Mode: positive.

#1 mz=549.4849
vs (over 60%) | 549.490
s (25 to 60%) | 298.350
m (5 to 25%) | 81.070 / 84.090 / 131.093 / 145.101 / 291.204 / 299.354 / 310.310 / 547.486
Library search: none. No confident formula. Observed at 5.0 min.

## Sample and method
Organisms in the study include: Mus musculus, Trypanosoma cruzi
Mass spectrometer: maXis
Preparation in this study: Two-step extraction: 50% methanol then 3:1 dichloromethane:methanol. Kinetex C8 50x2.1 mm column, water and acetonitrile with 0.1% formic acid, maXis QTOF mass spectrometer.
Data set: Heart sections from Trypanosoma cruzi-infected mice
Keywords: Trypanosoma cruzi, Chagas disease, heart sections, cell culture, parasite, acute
